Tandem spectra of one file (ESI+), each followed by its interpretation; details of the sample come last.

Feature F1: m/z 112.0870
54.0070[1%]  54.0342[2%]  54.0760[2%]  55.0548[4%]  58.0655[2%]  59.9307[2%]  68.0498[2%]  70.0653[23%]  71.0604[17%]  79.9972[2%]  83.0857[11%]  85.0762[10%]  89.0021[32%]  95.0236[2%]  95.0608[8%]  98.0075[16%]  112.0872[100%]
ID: Composition C5H10N3+; not identified further. Class: Azoles. (p = 1.00). RT = 1168 s

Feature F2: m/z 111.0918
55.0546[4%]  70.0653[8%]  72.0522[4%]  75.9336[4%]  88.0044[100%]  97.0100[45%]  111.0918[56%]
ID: Fragments: 70.0653 C4H8N+, 55.0546 C4H7+. Best ion formula, uncertain: C6H11N2+. Some main peaks are unassigned, so the spectrum may be mixed. RT = 1168 s

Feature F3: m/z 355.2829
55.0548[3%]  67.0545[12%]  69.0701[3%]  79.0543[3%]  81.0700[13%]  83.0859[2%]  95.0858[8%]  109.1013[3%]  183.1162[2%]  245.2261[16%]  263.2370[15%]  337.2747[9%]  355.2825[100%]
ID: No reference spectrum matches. No formula scored well. By mass alone: 109.1013 C8H13+, 95.0858 C7H11+, 81.0700 C6H9+, 67.0545 C5H7+, 55.0548 C4H7+. RT = 1170 s

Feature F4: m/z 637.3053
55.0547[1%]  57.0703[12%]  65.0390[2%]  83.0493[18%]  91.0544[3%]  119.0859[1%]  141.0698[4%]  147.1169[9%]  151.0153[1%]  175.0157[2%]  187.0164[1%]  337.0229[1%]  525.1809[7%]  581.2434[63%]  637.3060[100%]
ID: Best ion formula, uncertain: C33H51O8P2+. This ion alone may not settle the call. (p = 0.72). RT = 1171 s

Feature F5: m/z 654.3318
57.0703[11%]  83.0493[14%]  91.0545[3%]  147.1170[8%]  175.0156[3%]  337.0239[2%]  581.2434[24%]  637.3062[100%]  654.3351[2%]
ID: Tentatively CC(C)(C)c1ccc(OP2(=O)OCC3(CO2)COP(=O)(Oc2ccc(C(C)(C)C)cc2C(C)(C)C)OC3)c(C(C)(C)C)c1 (C33H50O8P2, [M+NH4]+). (p = 0.59). RT = 1172 s.
Possible structures for C33H50O8P2 [M+NH4]+ (probability): CC(C)(C)c1ccc(OP2(=O)OCC3(CO2)COP(=O)(Oc2ccc(C(C)(C)C)cc2C(C)(C)C)OC3)c(C(C)(C)C)c1 (0.59); not listed (0.41)

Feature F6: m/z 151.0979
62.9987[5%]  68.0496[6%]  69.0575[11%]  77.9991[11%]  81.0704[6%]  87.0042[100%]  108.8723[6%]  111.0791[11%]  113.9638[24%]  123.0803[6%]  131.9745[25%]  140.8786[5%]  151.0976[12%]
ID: Composition C7H11N4+; not identified further. A better scan would help confirm this. Some main peaks are unassigned, so the spectrum may be mixed. RT = 1174 s

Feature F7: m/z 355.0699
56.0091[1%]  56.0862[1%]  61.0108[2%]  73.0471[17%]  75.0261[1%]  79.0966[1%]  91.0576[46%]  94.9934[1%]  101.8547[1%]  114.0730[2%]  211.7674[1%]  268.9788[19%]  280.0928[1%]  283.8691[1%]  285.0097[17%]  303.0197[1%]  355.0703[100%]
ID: Reads as siloxane background ion. (p = 0.95). RT = 1176 s

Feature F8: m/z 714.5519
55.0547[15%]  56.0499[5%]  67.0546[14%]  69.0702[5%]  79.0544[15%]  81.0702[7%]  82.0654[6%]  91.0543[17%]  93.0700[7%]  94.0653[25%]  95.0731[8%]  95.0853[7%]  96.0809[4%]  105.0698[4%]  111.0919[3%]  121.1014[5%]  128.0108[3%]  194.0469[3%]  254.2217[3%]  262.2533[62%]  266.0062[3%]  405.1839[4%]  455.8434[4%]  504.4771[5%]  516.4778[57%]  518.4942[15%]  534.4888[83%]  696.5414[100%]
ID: Assigned ions: 696.5414 C40H74NO8+, 534.4888 C34H64NO3+, 262.2533 C18H32N+. A weak lead: HexCer 34:2;O3, C40H75NO9, [M+H]+. (p = 0.60). RT = 1179 s

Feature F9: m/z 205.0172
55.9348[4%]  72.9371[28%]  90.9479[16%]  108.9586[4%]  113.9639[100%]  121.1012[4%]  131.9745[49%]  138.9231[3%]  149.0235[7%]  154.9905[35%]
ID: Reads as inorganic or metal-containing ion. (p = 0.80). RT = 1190 s

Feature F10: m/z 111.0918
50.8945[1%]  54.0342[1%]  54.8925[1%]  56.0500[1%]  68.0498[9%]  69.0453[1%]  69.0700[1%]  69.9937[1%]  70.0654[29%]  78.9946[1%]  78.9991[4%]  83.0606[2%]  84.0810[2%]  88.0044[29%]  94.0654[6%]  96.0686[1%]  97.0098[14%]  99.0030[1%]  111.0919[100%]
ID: Fragment formulas: 94.0654 C6H8N+, 84.0810 C5H10N+, 70.0654 C4H8N+, 68.0498 C4H6N+. Composition C6H11N2+; not identified further. RT = 1192 s

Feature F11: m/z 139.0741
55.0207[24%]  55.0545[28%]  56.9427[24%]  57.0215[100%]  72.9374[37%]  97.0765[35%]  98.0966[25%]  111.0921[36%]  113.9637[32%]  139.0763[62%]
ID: Best ion formula, uncertain: C8H11O2+. RT = 1193 s

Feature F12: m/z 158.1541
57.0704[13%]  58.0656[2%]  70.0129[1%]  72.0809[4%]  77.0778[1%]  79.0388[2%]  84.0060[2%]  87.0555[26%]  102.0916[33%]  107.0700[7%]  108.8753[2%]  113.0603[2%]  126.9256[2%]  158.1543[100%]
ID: Likely formula C9H19NO ([M+H]+, ion C9H20NO+). (p = 0.77). RT = 1200 s

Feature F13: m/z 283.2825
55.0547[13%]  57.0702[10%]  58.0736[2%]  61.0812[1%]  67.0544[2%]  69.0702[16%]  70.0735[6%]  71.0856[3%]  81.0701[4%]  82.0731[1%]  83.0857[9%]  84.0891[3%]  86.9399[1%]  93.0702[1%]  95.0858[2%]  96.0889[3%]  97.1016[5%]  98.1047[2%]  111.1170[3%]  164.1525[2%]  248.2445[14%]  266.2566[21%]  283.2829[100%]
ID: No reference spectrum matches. No formula scored well. Losses from the precursor: NH3 to 266.2566, H2O + NH3 to 248.2445. By mass alone: 83.0857 C6H11+, 81.0701 C6H9+, 69.0702 C5H9+, 57.0702 C4H9+, 55.0547 C4H7+. RT = 1201 s

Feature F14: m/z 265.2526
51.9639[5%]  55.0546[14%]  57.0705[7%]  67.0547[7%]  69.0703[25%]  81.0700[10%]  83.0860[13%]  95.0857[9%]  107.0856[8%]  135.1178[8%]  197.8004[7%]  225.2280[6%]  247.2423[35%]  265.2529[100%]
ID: Composition C18H33O+; not identified further. A better scan would help confirm this. (p = 0.98). RT = 1201 s

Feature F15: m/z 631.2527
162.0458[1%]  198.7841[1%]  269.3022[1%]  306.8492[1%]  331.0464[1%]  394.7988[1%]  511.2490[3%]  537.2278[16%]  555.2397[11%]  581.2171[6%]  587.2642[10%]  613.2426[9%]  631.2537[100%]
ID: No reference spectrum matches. Ranked ion formulas (unconfirmed): C36H39O10+ (81% of fragment height); C34H40NaO10+ (81% of fragment height). Top candidate: [M+H]+ of C36H38O10. Assuming C36H39O10+: fragment formulas: 613.2426 C36H37O9+, 587.2642 C35H39O8+, 581.2171 C35H33O8+, 555.2397 C34H35O7+, 537.2278 C34H33O6+, 511.2490 C33H35O5+. Losses from the precursor: H2O to 613.2426, CO2 to 587.2642. RT = 1208 s

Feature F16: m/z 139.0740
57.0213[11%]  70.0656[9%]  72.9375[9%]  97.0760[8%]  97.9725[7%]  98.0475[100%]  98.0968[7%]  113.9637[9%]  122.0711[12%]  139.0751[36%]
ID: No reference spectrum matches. No formula scored well. By mass alone: 122.0711 C6H8N3+, 97.0760 C5H9N2+, 70.0656 C4H8N+. RT = 1213 s

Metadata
Organism: Camellia sinensis
Instrument: Thermo Q-Exactive Focus
Time: 4 years storage
Treatment: Liubao tea
Factory: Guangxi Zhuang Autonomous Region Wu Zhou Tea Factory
Material: dark tea leaves
Dataset: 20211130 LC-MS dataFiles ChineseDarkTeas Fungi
Keywords: Chinese dark teas, fungi
